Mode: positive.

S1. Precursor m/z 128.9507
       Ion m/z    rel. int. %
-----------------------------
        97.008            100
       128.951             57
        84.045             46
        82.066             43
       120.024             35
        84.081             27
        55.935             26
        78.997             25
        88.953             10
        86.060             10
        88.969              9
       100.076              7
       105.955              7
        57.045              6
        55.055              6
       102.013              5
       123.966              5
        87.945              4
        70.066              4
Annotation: Formula: undetermined. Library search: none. Elutes at 134 s.

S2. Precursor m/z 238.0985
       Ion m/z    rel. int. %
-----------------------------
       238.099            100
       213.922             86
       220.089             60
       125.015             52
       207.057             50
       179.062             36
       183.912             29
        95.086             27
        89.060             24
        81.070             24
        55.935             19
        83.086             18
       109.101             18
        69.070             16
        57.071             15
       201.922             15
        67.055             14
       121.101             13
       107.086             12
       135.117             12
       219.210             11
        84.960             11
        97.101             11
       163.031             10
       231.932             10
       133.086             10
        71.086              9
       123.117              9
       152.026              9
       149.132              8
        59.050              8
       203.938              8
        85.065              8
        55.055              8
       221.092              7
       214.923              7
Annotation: Ion formula C13H17ClNO+; adduct and structure open. Likely class: Benzene and substituted derivatives. Confidence 1.00. Elutes at 132 s.
Assigned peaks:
238.099 = C13H17ClNO+ precursor
220.089 = C13H15ClN+ loss of H2O
207.057 = C12H12ClO+ loss of CH5N
179.062 = C11H12Cl+ loss of C2H5NO
163.031 = C10H8Cl+ loss of C3H9NO
152.026 = C8H7ClN+ loss of C5H10O
149.132 = C11H17+ loss of C2ClNO
135.117 = C10H15+
125.015 = C7H6Cl+
123.117 = C9H15+
121.101 = C9H13+
109.101 = C8H13+
107.086 = C8H11+
97.101 = C7H13+
95.086 = C7H11+
85.065 = C5H9O+
83.086 = C6H11+
81.070 = C6H9+
71.086 = C5H11+
69.070 = C5H9+
67.055 = C5H7+
59.050 = C3H7O+
57.071 = C4H9+
55.055 = C4H7+

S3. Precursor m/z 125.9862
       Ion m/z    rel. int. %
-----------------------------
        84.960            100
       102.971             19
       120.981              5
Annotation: Reads as calcium adduct ion (CaC3H4NO2+). Confidence 0.65. Elutes at 139 s.

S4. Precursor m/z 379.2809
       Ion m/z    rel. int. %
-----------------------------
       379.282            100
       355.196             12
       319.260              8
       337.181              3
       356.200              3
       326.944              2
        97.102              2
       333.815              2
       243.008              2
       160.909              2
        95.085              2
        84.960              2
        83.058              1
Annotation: Ion formula C21H40NaO4+; adduct and structure open. This scan alone may not settle the call. Elutes at 136 s.

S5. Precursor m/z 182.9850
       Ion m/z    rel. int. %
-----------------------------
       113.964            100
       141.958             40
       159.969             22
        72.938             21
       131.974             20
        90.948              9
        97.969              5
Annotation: Reads as inorganic or metal-containing ion. Confidence 0.80. Elutes at 132 s.

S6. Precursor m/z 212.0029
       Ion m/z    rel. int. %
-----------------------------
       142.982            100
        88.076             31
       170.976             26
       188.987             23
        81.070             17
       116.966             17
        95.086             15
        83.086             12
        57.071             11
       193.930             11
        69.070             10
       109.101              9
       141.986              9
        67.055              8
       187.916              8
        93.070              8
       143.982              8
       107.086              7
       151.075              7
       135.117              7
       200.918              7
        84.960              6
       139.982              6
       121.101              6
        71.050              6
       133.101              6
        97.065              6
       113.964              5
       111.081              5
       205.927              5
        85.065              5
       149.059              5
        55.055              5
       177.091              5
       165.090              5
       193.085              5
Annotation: Formula: undetermined. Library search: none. Elutes at 121 s.

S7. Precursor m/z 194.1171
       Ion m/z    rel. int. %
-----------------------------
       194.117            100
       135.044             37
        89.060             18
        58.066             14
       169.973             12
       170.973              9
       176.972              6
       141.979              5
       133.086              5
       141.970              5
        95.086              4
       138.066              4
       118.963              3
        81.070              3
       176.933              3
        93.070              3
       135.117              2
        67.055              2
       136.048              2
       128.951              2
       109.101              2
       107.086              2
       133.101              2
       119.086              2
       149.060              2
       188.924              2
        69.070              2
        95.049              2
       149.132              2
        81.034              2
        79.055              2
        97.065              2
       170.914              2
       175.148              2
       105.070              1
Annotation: Ion C11H16NO2+, likely [M+H]+ of C11H15NO2; structure open. Confidence 0.87. Elutes at 123 s.
Assigned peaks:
194.117 = C11H16NO2+ precursor
149.060 = C9H9O2+ loss of C2H7N
135.117 = C10H15+ loss of CHNO2
135.044 = C8H7O2+ loss of C3H9N
133.101 = C10H13+ loss of CH3NO2
119.086 = C9H11+ loss of C2H5NO2
109.101 = C8H13+ loss of C3H3NO2
107.086 = C8H11+ loss of C3H5NO2
105.070 = C8H9+ loss of C3H7NO2
97.065 = C6H9O+ loss of C5H7NO
95.086 = C7H11+ loss of C4H5NO2
95.049 = C6H7O+ loss of C5H9NO
93.070 = C7H9+
81.070 = C6H9+
81.034 = C5H5O+
79.055 = C6H7+
69.070 = C5H9+
67.055 = C5H7+
58.066 = C3H8N+
Candidates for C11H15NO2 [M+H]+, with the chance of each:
CNC(C)Cc1cccc(C(=O)O)c1 (in silico), p=11%
1,3-Benzodioxolylbutanamine, CCC(N)Cc1ccc2c(c1)OCO2, p=8%
none of these, p=81%

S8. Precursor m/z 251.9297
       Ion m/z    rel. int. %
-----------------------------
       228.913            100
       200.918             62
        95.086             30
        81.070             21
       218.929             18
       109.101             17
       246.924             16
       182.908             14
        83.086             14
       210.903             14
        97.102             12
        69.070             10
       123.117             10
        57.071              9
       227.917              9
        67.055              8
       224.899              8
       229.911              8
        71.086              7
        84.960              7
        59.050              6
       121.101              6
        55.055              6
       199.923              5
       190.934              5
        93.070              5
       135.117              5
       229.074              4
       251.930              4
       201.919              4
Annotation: Reads as inorganic or metal-containing ion. Confidence 0.80. Elutes at 130 s.

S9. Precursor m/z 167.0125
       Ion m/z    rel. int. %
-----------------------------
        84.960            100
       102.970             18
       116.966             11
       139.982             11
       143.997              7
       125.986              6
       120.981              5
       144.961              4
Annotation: Reads as inorganic or metal-containing ion. Confidence 0.80. Elutes at 134 s.

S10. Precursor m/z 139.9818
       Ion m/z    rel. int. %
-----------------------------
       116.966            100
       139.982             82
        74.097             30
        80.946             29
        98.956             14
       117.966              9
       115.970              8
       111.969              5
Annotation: Reads as inorganic or metal-containing ion. Confidence 0.80. Elutes at 126 s.

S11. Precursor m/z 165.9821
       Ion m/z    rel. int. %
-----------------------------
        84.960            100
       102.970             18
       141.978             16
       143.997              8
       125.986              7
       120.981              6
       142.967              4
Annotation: Reads as inorganic or metal-containing ion. Confidence 0.80. Elutes at 124 s.

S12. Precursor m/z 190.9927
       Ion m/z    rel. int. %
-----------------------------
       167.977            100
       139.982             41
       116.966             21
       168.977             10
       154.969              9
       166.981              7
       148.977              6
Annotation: Reads as inorganic or metal-containing ion. Confidence 0.80. Elutes at 135 s.

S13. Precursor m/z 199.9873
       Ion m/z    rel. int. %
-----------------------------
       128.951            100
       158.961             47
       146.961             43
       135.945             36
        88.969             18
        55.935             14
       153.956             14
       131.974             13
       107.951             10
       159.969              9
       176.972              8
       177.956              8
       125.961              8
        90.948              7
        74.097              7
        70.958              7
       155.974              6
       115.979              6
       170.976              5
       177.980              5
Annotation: Reads as inorganic or metal-containing ion. Confidence 0.80. Elutes at 133 s.

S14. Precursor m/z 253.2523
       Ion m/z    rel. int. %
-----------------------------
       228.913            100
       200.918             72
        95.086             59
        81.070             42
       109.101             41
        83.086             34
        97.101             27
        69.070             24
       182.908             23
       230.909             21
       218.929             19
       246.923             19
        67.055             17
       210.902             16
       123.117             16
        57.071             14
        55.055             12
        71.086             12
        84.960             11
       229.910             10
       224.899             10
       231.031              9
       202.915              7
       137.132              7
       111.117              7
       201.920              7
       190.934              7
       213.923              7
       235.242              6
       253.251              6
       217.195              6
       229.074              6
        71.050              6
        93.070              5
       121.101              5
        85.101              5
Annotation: Ion C17H33O+, likely [M+H]+ of C17H32O; structure open. Much of the strong signal is not assigned to this ion. Elutes at 138 s.

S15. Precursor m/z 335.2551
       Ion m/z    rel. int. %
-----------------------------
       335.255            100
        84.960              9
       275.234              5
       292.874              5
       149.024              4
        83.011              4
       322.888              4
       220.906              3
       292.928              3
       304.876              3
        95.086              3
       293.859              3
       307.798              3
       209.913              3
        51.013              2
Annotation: Best ion formula, uncertain: C19H36NaO3+. Another ion of the same compound would help confirm this. Elutes at 118 s.

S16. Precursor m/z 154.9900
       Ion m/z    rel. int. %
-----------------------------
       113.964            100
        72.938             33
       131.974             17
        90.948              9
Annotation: Reads as inorganic or metal-containing ion. Confidence 0.80. Elutes at 133 s.

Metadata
Acquired on: Q Exactive
Study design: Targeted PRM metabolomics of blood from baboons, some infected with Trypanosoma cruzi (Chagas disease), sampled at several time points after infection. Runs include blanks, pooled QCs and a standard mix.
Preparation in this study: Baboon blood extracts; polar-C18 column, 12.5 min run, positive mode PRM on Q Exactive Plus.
Run details: run type: standard; method: polar-C18, positive PRM, Q Exactive Plus
Data set: Massive UTEP BB Pos PRM 04192019
